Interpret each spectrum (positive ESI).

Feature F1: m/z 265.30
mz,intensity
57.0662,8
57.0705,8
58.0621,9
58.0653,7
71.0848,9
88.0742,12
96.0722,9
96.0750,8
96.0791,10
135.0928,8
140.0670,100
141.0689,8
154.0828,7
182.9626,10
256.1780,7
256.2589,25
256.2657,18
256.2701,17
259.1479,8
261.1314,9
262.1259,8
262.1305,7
Small ions: 58.0653 C3H8N+. Eluted at 28.8 min.

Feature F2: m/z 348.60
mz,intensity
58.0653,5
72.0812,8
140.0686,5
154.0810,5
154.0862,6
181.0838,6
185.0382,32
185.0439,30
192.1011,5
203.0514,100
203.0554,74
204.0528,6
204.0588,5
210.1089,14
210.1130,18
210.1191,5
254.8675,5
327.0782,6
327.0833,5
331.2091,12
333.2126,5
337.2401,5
Small ions: 72.0812 C4H10N+. Eluted at 28.8 min.

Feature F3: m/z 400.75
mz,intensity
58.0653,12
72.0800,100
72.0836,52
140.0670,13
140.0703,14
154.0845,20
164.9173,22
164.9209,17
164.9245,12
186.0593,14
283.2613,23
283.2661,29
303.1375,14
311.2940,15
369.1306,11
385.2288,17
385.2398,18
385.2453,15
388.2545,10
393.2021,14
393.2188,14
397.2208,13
Small ions: 140.0703 C7H10NO2+, 58.0653 C3H8N+. Eluted at 28.8 min.

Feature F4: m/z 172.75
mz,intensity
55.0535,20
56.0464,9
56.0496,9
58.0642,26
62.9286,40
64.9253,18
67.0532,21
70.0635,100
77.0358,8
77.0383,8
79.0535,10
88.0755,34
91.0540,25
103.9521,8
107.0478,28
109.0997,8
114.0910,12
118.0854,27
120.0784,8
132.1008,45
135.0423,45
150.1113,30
Unassigned. Eluted at 28.8 min.

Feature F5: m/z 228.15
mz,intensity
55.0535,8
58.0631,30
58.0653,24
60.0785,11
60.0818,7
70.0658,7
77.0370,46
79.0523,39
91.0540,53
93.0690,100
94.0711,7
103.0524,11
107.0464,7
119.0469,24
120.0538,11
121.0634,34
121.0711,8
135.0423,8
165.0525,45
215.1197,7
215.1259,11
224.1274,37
Small ions: 91.0540 C7H7+, 58.0653 C3H8N+. Possible markers: 91.0540 (benzyl or tropylium). Eluted at 28.8 min.

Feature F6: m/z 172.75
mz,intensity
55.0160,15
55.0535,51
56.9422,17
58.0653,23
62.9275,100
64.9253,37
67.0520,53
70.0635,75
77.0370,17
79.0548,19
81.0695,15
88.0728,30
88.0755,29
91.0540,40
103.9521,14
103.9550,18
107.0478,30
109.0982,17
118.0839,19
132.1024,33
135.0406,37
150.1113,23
No confident match or formula. Eluted at 28.8 min.

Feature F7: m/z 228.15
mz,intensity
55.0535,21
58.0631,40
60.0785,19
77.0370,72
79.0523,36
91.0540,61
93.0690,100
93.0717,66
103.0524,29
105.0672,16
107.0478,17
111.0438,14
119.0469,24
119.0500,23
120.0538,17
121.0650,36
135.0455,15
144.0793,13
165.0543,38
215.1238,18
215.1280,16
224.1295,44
Small ions: 91.0540 C7H7+. Possible markers: 91.0540 (benzyl or tropylium). Eluted at 28.8 min.

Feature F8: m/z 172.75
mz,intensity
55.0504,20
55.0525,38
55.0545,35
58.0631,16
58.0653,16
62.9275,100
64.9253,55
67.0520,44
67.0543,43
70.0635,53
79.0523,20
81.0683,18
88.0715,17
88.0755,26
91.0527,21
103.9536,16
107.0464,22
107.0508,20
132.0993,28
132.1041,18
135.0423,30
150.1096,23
No annotation. Eluted at 28.8 min.

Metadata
Study organism: Water
Sample: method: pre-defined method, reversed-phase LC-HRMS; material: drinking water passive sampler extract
Keywords: Network
MassIVE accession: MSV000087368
